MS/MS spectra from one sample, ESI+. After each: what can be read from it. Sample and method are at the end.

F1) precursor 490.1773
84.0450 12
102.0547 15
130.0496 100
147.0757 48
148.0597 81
Likely magnesium adduct ion: MgC17H30N4O11+. Observed at 0.3 min.

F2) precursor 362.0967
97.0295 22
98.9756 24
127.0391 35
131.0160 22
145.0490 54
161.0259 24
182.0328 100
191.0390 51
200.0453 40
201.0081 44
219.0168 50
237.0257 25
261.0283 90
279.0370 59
Precursor loses C6H10O5 to 200.0453, C6H12O6 to 182.0328. Small ions: 127.0391 C6H7O3+. No confident formula. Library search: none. Observed at 0.3 min.

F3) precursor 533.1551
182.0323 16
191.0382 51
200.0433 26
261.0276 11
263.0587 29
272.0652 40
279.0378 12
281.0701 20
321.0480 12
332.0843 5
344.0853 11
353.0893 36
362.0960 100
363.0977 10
Tentative formulas, best first: C20H29N4O11S+ 0.14. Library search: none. Observed at 0.4 min.

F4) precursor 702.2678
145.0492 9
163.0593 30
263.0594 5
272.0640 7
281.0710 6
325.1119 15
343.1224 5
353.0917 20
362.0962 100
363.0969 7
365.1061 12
Best ion formula, uncertain: C24H48NO22+. This ion alone may not settle the call. Observed at 0.6 min.

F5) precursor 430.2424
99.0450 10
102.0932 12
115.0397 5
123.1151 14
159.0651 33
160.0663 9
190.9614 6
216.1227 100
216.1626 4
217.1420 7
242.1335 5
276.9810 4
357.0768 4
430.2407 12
Best ion formula, uncertain: C21H36NO8+. This scan alone may not settle the call. Observed at 3.4 min.

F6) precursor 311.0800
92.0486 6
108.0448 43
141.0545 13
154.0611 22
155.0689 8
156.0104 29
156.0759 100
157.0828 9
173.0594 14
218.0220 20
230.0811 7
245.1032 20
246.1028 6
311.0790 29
[M+H]+ of C12H14N4O4S, probably Sulfadimethoxine, COc1cc(NS(=O)(=O)c2ccc(N)cc2)nc(OC)n1. Class: Benzene and substituted derivatives. Observed at 3.8 min.
Candidates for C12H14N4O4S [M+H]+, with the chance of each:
  0.77 Sulfadimethoxine, COc1cc(NS(=O)(=O)c2ccc(N)cc2)nc(OC)n1
  0.09 sulphamoprine, COc1cc(OC)nc(NS(=O)(=O)c2ccc(N)cc2)n1
  0.05 Sulfadoxine, COc1ncnc(NS(=O)(=O)c2ccc(N)cc2)c1OC
  0.09 not listed

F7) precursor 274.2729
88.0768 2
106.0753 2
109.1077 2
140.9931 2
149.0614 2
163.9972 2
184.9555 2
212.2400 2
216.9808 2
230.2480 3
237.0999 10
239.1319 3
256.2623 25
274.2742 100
Precursor loses H2O to 256.2623. Composition C16H36NO2+; not identified further. This scan alone may not settle the call. Observed at 5.3 min.
Candidates, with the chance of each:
  0.21 Palmitic acid, CCCCCCCCCCCCCCCC(=O)O as [M+NH4]+
  0.05 Lauryldiethanolamine, CCCCCCCCCCCCN(CCO)CCO as [M+H]+
  0.74 not listed

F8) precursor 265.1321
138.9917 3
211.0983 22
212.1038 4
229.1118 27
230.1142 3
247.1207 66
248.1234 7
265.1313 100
Precursor loses H2O to 247.1207, 2 H2O to 229.1118. No confident formula. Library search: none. Observed at 6.1 min.

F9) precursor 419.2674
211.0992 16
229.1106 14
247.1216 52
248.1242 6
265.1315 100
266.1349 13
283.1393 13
Tentative formulas, best first: C19H39N4O4S+ 0.09. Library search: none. Observed at 6.1 min.

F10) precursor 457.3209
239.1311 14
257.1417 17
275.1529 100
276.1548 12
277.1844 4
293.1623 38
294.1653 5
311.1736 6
Tentative formulas, best first: C24H46N2O4P+ 0.10. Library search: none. Observed at 6.9 min.

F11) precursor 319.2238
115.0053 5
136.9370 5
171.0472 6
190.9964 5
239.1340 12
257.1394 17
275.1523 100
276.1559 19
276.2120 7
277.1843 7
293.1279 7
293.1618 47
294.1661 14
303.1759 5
Composition C18H32NaO3+; not identified further. This ion alone may not settle the call. Some main peaks are unassigned, so the spectrum may be mixed. Observed at 7.0 min.

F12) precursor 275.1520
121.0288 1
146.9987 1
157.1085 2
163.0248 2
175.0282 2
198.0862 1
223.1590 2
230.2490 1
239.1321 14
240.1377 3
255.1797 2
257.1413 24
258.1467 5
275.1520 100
Precursor loses H2O to 257.1413, 2 H2O to 239.1321. Tentative formulas, best first: C13H24ClN2O2+ 0.13. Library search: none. Observed at 7.0 min.

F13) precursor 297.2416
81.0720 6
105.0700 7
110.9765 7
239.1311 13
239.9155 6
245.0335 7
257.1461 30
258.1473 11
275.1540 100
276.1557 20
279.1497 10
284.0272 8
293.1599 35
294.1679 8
Composition C18H33O3+; not identified further. This scan alone may not settle the call. Some main peaks are unassigned, so the spectrum may be mixed. Observed at 7.0 min.

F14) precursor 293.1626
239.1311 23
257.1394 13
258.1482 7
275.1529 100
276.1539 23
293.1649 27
Precursor loses H2O to 275.1529, 3 H2O to 239.1311. No confident formula. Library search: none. Observed at 7.0 min.

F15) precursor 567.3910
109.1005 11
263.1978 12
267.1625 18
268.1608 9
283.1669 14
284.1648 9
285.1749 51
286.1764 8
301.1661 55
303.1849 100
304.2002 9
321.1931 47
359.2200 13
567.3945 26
Small ions: 109.1005 C8H13+. No confident formula. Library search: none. Observed at 7.3 min.

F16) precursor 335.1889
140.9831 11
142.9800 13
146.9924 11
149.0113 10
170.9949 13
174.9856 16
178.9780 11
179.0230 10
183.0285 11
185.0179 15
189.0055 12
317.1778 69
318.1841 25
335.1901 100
Precursor loses H2O to 317.1778. No confident formula. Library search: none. Observed at 7.7 min.

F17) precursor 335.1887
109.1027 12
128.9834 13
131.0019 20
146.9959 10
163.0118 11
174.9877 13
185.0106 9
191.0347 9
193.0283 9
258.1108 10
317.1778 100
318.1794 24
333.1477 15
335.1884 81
Precursor loses H2O to 317.1778. No confident formula. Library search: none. Observed at 7.7 min.

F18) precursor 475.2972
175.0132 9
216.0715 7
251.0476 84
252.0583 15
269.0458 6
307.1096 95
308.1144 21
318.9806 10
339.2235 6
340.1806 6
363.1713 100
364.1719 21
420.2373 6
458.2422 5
Ion C28H44O4P+, likely [M+H]+ of C28H43O4P; structure open. Class: Organic phosphoric acids and derivatives. Observed at 8.2 min.
Candidates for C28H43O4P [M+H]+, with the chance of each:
  0.30 bis(2,4-ditert-butylphenyl) hydrogen phosphate, CC(C)(C)c1ccc(OP(=O)(O)Oc2ccc(C(C)(C)C)cc2C(C)(C)C)c(C(C)(C)C)c1
  0.07 bis(2,6-ditert-butylphenyl) hydrogen phosphate, CC(C)(C)c1cccc(C(C)(C)C)c1OP(=O)(O)Oc1c(C(C)(C)C)cccc1C(C)(C)C
  0.04 CC(C)(C)CC(C)(C)c1ccc(OP(=O)(O)Oc2ccc(C(C)(C)CC(C)(C)C)cc2)cc1
  0.03 bis(3,5-ditert-butylphenyl) hydrogen phosphate, CC(C)(C)c1cc(OP(=O)(O)Oc2cc(C(C)(C)C)cc(C(C)(C)C)c2)cc(C(C)(C)C)c1
  0.56 not listed

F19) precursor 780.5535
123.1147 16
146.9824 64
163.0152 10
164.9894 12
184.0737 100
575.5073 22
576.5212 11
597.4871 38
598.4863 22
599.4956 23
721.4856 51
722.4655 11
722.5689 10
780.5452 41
A weak lead: PC 36:5, C44H78NO8P, [M+H]+. Observed at 8.4 min.

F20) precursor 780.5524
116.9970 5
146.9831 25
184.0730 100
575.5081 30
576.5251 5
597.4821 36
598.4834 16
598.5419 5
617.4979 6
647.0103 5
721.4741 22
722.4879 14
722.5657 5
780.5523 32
Best ion formula, uncertain: C42H80NNaO8P+. Class: Glycerophospholipids. Observed at 8.4 min.

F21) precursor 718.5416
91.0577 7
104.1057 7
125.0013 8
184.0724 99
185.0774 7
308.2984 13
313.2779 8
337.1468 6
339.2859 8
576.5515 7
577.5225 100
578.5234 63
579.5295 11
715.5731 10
Precursor loses C2H8NO4P to 577.5225. Composition C39H77NO8P+; not identified further. This scan alone may not settle the call. Observed at 8.5 min.

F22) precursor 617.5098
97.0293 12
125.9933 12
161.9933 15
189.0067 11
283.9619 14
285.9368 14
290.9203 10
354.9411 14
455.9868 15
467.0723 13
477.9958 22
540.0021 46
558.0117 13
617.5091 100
Best ion formula, uncertain: C37H70NaO5+. This scan alone may not settle the call. Some main peaks are unassigned, so the spectrum may be mixed. Observed at 8.5 min.

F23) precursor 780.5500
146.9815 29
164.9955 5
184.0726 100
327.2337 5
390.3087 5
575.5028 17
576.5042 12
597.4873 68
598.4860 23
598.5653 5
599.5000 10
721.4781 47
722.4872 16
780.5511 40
Precursor loses C3H9N to 721.4781. Best ion formula, uncertain: C42H80NNaO8P+. Class: Glycerophospholipids. Observed at 8.5 min.

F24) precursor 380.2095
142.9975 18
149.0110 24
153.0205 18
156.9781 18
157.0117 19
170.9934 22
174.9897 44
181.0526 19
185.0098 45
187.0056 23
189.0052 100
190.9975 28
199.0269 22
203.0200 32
Likely metal adduct ion. Observed at 8.5 min.

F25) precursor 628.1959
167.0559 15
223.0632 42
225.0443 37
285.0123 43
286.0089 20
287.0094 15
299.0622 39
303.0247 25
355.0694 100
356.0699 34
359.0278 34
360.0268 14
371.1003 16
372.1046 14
Likely siloxane background ion. Observed at 9.0 min.

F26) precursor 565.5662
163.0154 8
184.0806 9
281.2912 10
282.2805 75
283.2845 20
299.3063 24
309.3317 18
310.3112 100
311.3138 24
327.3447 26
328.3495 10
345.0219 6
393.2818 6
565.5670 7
Likely N-[2-(hexadecanoylamino)ethyl]octadecanamide, CCCCCCCCCCCCCCCCCC(=O)NCCNC(=O)CCCCCCCCCCCCCCC or a close isomer (C36H72N2O2, [M+H]+). Class: Fatty Acyls. This scan alone may not settle the call. Observed at 9.1 min.
Candidates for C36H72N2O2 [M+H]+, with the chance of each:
  0.74 N-[2-(hexadecanoylamino)ethyl]octadecanamide, CCCCCCCCCCCCCCCCCC(=O)NCCNC(=O)CCCCCCCCCCCCCCC
  0.26 not listed

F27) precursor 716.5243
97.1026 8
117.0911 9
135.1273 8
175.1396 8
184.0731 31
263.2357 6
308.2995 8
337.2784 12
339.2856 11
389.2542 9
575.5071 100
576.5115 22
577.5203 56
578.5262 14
Precursor loses C2H8NO4P to 575.5071. Composition C39H75NO8P+; not identified further. Observed at 9.1 min.

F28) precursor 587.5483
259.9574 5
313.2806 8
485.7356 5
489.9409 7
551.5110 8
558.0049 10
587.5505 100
Likely inorganic or metal-containing ion. Observed at 9.1 min.

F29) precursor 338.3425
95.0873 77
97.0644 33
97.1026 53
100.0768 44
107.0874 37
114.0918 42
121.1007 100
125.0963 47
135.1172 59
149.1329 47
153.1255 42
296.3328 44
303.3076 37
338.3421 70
Precursor loses C2H2O to 296.3328. Fragments: 149.1329 C11H17+, 135.1172 C10H15+, 125.0963 C8H13O+, 121.1007 C9H13+. Ion C22H44NO+, likely [M+H]+ of C22H43NO; structure open. Observed at 9.2 min.

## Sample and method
Source: Homo sapiens
MS platform: maXis
Study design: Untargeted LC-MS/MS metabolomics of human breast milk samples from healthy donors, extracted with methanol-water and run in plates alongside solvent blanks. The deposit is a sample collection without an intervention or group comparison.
Material: breast milk
Clinical group: healthy
Extract: methanol-water (4:1)
Method: positive ESI, C18 RP-UPLC, maXis Impact, 10 uL injection
